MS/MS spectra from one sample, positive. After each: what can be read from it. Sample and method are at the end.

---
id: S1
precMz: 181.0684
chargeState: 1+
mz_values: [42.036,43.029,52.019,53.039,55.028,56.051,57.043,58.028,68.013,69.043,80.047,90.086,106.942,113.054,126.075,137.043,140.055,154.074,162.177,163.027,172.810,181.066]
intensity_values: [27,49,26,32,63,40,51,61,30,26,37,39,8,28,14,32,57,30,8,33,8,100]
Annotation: Fragments with one fitting formula: 69.043 C3H5N2+, 68.013 C3H2NO+, 58.028 C2H4NO+, 57.043 C2H5N2+, 55.028 C2H3N2+, 52.019 C3H2N+. Eluted at 3.6 min. Energy setting: 20.

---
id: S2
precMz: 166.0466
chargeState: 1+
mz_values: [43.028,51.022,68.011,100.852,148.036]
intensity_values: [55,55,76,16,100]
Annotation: Losses from the precursor: H2O to 148.036. Fragments with one fitting formula: 68.011 C3H2NO+. Eluted at 3.6 min. Energy setting: 20.

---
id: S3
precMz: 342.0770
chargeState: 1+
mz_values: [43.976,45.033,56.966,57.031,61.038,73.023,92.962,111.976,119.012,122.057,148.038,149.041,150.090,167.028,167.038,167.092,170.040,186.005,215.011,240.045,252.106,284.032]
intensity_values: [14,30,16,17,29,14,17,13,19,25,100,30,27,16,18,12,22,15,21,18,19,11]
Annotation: Tentative composition C14H16NO9+. This scan alone may not settle the call. Eluted at 3.6 min. Energy setting: 20.

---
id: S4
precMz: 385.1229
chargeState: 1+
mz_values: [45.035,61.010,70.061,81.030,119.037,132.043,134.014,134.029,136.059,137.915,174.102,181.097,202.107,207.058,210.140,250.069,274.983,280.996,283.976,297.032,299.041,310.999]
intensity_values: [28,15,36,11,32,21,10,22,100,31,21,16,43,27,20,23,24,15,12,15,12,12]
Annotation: Tentatively S-adenosylhomocysteine, Nc1ncnc2c1ncn2C1OC(CSCCC(N)C(=O)O)C(O)C1O (C14H20N6O5S, [M+H]+). Likely class: 5'-deoxyribonucleosides. This scan alone may not settle the call. Confidence 0.58. Eluted at 3.6 min. Energy setting: 20.
Chance of each structure for C14H20N6O5S [M+H]+: S-adenosylhomocysteine, Nc1ncnc2c1ncn2C1OC(CSCCC(N)C(=O)O)C(O)C1O 58%; NC(CCS)C(=O)Nc1ncnc2c1ncn2C1OC(CO)C(O)C1O 3%; none of these 39%
Annotated peaks: 45.035 C2H5O+; 61.010 C2H5S+; 132.043 C8H6NO+; 136.059 C4H10NO4+; 174.102 C10H12N3+; 181.097 C9H13N2O2+; 207.058 C10H11N2OS+ (loss of C4H10N4O4); 299.041 C10H11N4O5S+ (loss of C4H10N2)

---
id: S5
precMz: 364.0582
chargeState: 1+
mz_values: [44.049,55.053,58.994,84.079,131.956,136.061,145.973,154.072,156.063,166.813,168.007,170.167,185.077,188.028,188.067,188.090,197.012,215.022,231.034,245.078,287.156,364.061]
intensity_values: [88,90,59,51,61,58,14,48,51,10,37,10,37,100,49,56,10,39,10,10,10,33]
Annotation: Losses from the precursor: C6H8O6 to 188.028. Fragments with one fitting formula: 84.079 C5H10N+, 55.053 C4H7+, 44.049 C2H6N+. Eluted at 3.6 min. Energy setting: 20.

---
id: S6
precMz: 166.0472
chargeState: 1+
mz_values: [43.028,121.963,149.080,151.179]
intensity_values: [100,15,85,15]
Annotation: Tentative composition C8H8NO3+. This scan alone may not settle the call. Much of the strong signal is not assigned to this ion. Eluted at 3.6 min. Energy setting: 20.

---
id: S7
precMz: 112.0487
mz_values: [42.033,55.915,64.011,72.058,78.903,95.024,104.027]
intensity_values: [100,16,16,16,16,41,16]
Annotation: Likely formula C4H5N3O ([M+H]+, ion C4H6N3O+). This scan alone may not settle the call. Confidence 0.89. Eluted at 3.6 min. Energy setting: 20.
Chance of each structure for C4H5N3O [M+H]+: Cytosine, N=c1ccnc(O)[nH]1 28%; 4,6-dihydro-1,2,4-triazepin-5-one, O=C1CC=NN=CN1 3%; 2-methanimidoyl-1H-pyrazol-3-one, N=Cn1[nH]ccc1=O 3%; none of these 66%
Annotated peaks: 42.033 C2H4N+ (loss of C2H2N2O); 95.024 C4H3N2O+ (loss of NH3)

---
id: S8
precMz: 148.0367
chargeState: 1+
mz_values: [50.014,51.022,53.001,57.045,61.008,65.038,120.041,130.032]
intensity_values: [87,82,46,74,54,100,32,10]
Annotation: Tentative composition C8H6NO2+. Another ion of the same compound would help confirm this. Confidence 0.67. Eluted at 3.6 min. Energy setting: 20.
Annotated peaks: 51.022 C4H3+ (loss of C4H3NO2); 53.001 C3HO+ (loss of C5H5NO); 65.038 C5H5+ (loss of C3HNO2)

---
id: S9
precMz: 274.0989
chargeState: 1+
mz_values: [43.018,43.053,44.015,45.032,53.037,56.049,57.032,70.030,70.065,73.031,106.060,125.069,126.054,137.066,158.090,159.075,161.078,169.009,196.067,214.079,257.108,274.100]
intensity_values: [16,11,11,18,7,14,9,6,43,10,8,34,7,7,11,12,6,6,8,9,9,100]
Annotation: Tentative composition C10H16N3O6+. This scan alone may not settle the call. Confidence 0.67. Eluted at 3.6 min. Energy setting: 20.
Annotated peaks: 43.018 C2H3O+; 43.053 C3H7+; 44.015 CH2NO+; 45.032 C2H5O+; 53.037 C4H5+; 56.049 C3H6N+; 70.030 C3H4NO+; 70.065 C4H8N+; 125.069 C6H9N2O+ (loss of C4H7NO5); 126.054 C6H8NO2+ (loss of C4H8N2O4); 158.090 C6H12N3O2+ (loss of C4H4O4); 159.075 C6H11N2O3+ (loss of C4H5NO3); 214.079 C8H12N3O4+ (loss of C2H4O2); 274.100 C10H16N3O6+ precursor

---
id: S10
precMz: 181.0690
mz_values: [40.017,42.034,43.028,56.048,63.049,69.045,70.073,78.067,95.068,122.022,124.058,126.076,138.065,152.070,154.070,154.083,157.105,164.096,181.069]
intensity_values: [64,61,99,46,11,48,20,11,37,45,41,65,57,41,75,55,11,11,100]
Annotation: Likely formula C7H8N4O2 ([M+H]+, ion C7H9N4O2+). This scan alone may not settle the call. Confidence 0.71. Eluted at 3.6 min. Energy setting: 20.
Chance of each structure for C7H8N4O2 [M+H]+: Paraxanthine, Cn1c(O)nc2ncn(C)c2c1=O 24%; Theophylline, Cn1c(=O)c2[nH]cnc2n(C)c1=O 3%; none of these 73%
Annotated peaks: 40.017 C2H2N+ (loss of C5H7N3O2); 42.034 C2H4N+ (loss of C5H5N3O2); 56.048 C3H6N+ (loss of C4H3N3O2); 69.045 C3H5N2+ (loss of C4H4N2O2); 138.065 C6H8N3O+ (loss of HNCO)

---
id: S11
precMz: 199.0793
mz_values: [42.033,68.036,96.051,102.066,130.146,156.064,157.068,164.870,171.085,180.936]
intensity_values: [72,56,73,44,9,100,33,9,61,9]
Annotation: Likely formula C7H10N4O3 ([M+H]+, ion C7H11N4O3+). This scan alone may not settle the call. Confidence 0.90. Eluted at 3.6 min. Energy setting: 20.
Chance of each structure for C7H10N4O3 [M+H]+: N-(2-amino-4,6-dimethoxypyrimidin-5-yl)formamide, COc1nc(N)nc(OC)c1NC=O 9%; 6-Amino-5-(N-methylformylamino)-1-methyluracil, CN(C=O)c1c(N)n(C)c(=O)[nH]c1=O 3%; none of these 88%
Annotated peaks: 42.033 C2H4N+ (loss of C5H7N3O3); 102.066 C3H8N3O+ (loss of C4H3NO2); 171.085 C6H11N4O2+ (loss of CO)

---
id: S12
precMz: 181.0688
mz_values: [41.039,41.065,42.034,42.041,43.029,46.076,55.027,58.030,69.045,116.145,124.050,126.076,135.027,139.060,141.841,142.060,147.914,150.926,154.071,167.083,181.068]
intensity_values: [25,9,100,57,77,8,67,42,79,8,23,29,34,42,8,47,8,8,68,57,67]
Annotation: Losses from the precursor: C2H2O to 139.060, C2H6O to 135.027. Fragments with one fitting formula: 69.045 C3H5N2+, 58.030 C2H4NO+, 55.027 C2H3N2+, 42.034 C2H4N+, 41.039 C3H5+. Eluted at 3.6 min. Energy setting: 20.

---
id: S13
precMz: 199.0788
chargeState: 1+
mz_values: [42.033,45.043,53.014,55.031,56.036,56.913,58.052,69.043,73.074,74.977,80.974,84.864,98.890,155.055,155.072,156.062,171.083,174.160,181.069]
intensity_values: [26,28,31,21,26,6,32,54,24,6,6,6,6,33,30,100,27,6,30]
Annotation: Likely formula C7H10N4O3 ([M+H]+, ion C7H11N4O3+). This scan alone may not settle the call. Confidence 0.88. Eluted at 3.6 min. Energy setting: 20.
Chance of each structure for C7H10N4O3 [M+H]+: N-(2-amino-4,6-dimethoxypyrimidin-5-yl)formamide, COc1nc(N)nc(OC)c1NC=O 9%; 6-Amino-5-(N-methylformylamino)-1-methyluracil, CN(C=O)c1c(N)n(C)c(=O)[nH]c1=O 3%; none of these 88%
Annotated peaks: 42.033 C2H4N+ (loss of C5H7N3O3); 53.014 C2HN2+ (loss of C5H10N2O3); 69.043 C3H5N2+ (loss of C4H6N2O3); 73.074 C3H9N2+ (loss of C4H2N2O3); 155.055 C5H7N4O2+ (loss of C2H4O); 181.069 C7H9N4O2+ (loss of H2O)

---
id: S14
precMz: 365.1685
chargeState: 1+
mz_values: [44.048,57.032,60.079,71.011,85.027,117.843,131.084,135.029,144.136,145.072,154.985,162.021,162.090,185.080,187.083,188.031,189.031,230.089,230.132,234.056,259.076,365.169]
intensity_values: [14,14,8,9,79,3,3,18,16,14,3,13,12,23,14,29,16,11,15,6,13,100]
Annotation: Losses from the precursor: C8H13NO5 to 162.090. Fragments with one fitting formula: 71.011 C3H3O2+, 60.079 C3H10N+, 57.032 C3H5O+, 44.048 C2H6N+. Eluted at 3.6 min. Energy setting: 20.

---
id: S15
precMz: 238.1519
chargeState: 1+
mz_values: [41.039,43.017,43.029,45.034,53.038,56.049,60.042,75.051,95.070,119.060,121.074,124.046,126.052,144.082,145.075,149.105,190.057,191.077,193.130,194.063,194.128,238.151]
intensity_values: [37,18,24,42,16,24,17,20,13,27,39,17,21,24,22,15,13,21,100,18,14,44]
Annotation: Tentative composition C12H20N3O2+. This scan alone may not settle the call. Confidence 0.77. Eluted at 3.6 min. Energy setting: 20.
Annotated peaks: 41.039 C3H5+ (loss of C9H15N3O2); 43.017 C2H3O+ (loss of C10H17N3O); 45.034 C2H5O+ (loss of C10H15N3O); 53.038 C4H5+ (loss of C8H15N3O2); 56.049 C3H6N+ (loss of C9H14N2O2); 119.060 C7H7N2+ (loss of C5H13NO2); 121.074 C7H9N2+ (loss of C5H11NO2); 144.082 C10H10N+ (loss of C2H10N2O2); 145.075 C9H9N2+ (loss of C3H11NO2); 149.105 C9H13N2+ (loss of C3H7NO2); 194.128 C10H16N3O+ (loss of C2H4O); 238.151 C12H20N3O2+ precursor

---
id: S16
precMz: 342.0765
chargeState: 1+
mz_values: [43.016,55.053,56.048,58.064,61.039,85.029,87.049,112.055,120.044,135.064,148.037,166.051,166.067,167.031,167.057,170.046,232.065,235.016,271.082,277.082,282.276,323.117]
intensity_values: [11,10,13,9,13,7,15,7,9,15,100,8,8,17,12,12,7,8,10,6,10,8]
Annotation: Fragments with one fitting formula: 85.029 C4H5O2+, 58.064 C3H8N+, 56.048 C3H6N+, 55.053 C4H7+, 43.016 C2H3O+. Eluted at 3.6 min. Energy setting: 20.

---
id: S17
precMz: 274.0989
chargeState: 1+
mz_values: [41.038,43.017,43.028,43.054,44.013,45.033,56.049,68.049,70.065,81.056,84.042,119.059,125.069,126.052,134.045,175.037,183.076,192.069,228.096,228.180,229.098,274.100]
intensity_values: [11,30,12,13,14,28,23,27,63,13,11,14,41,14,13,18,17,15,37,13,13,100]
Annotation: Tentative composition C10H16N3O6+. This scan alone may not settle the call. Confidence 0.56. Eluted at 3.6 min. Energy setting: 20.
Annotated peaks: 41.038 C3H5+; 43.017 C2H3O+; 43.054 C3H7+; 44.013 CH2NO+; 45.033 C2H5O+; 56.049 C3H6N+; 68.049 C4H6N+; 70.065 C4H8N+; 119.059 C7H7N2+ (loss of C3H9NO6); 125.069 C6H9N2O+ (loss of C4H7NO5); 134.045 C4H8NO4+ (loss of C6H8N2O2); 183.076 C8H11N2O3+ (loss of C2H5NO3); 228.096 C9H14N3O4+ (loss of CH2O2); 274.100 C10H16N3O6+ precursor

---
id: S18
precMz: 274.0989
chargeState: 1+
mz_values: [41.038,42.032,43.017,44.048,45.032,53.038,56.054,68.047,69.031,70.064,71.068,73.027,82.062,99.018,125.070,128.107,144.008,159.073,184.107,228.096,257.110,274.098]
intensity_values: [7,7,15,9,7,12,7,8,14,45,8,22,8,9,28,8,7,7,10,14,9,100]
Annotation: Losses from the precursor: CH2O2 to 228.096. Fragments with one fitting formula: 73.027 C3H5O2+, 70.064 C4H8N+, 45.032 C2H5O+, 44.048 C2H6N+, 43.017 C2H3O+, 42.032 C2H4N+, 41.038 C3H5+. Formula candidates: C10H16N3O6+ (79% of fragment height). Eluted at 3.6 min. Energy setting: 20.

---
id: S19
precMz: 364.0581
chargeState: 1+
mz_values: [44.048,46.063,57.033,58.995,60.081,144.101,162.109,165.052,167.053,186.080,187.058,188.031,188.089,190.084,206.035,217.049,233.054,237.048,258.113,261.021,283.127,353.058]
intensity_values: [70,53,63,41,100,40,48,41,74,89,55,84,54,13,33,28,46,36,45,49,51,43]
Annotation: Fragments with one fitting formula: 60.081 C3H10N+, 57.033 C3H5O+, 46.063 C2H8N+, 44.048 C2H6N+. Eluted at 3.6 min. Energy setting: 20.

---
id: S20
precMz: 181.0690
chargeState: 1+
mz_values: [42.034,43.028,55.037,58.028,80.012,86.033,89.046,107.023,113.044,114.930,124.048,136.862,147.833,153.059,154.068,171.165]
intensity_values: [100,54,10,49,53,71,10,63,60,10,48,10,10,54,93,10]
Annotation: Likely formula C7H8N4O2 ([M+H]+, ion C7H9N4O2+). This scan alone may not settle the call. Confidence 0.71. Eluted at 3.6 min. Energy setting: 20.
Chance of each structure for C7H8N4O2 [M+H]+: Paraxanthine, Cn1c(O)nc2ncn(C)c2c1=O 15%; Theophylline, Cn1c(=O)c2[nH]cnc2n(C)c1=O 5%; none of these 80%
Annotated peaks: 42.034 C2H4N+ (loss of C5H5N3O2); 58.028 C2H4NO+ (loss of C5H5N3O); 80.012 C4H2NO+ (loss of C3H7N3O); 107.023 C5H3N2O+ (loss of C2H6N2O); 124.048 C5H6N3O+ (loss of C2H3NO)

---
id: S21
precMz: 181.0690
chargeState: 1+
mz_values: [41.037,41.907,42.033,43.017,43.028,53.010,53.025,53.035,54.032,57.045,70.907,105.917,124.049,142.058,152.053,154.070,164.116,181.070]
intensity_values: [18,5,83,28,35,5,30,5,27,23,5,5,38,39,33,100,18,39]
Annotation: Tentative composition C7H9N4O2+. This scan alone may not settle the call. Confidence 0.88. Eluted at 3.6 min. Energy setting: 20.
Chance of each structure for C7H8N4O2 [M+H]+: Paraxanthine, Cn1c(O)nc2ncn(C)c2c1=O 15%; Theophylline, Cn1c(=O)c2[nH]cnc2n(C)c1=O 5%; none of these 80%
Annotated peaks: 41.037 C3H5+ (loss of C4H4N4O2); 42.033 C2H4N+ (loss of C5H5N3O2); 43.017 C2H3O+ (loss of C5H6N4O); 54.032 C3H4N+ (loss of C4H5N3O2); 57.045 C2H5N2+ (loss of C5H4N2O2); 124.049 C5H6N3O+ (loss of C2H3NO); 181.070 C7H9N4O2+ precursor

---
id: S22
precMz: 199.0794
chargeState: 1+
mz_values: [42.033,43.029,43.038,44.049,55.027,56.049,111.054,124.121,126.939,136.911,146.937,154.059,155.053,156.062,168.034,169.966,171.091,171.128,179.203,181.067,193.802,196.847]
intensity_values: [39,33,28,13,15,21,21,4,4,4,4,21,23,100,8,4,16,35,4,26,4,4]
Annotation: Likely formula C7H10N4O3 ([M+H]+, ion C7H11N4O3+). This scan alone may not settle the call. Confidence 0.90. Eluted at 3.6 min. Energy setting: 20.
Chance of each structure for C7H10N4O3 [M+H]+: N-(2-amino-4,6-dimethoxypyrimidin-5-yl)formamide, COc1nc(N)nc(OC)c1NC=O 9%; 6-Amino-5-(N-methylformylamino)-1-methyluracil, CN(C=O)c1c(N)n(C)c(=O)[nH]c1=O 3%; none of these 88%
Annotated peaks: 42.033 C2H4N+ (loss of C5H7N3O3); 44.049 C2H6N+ (loss of C5H5N3O3); 55.027 C2H3N2+ (loss of C5H8N2O3); 56.049 C3H6N+ (loss of C4H5N3O3); 111.054 C5H7N2O+ (loss of C2H4N2O2); 154.059 C6H8N3O2+ (loss of CH3NO)

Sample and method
Species: Homo sapiens
Instrument: Bruker TIMS tof MS
Study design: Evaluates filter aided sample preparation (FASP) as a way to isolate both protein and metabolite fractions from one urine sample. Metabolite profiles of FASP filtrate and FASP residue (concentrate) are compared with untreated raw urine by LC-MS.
This injection: material: urine; extract: untreated raw urine; factor: Metabolite peak Area; chromatography: Reversed phase; Bruker Intensity Solo 1.8 C18-2 (2.1 × 100 mm 1.8 μm 90 Å); sample source: Urine
Data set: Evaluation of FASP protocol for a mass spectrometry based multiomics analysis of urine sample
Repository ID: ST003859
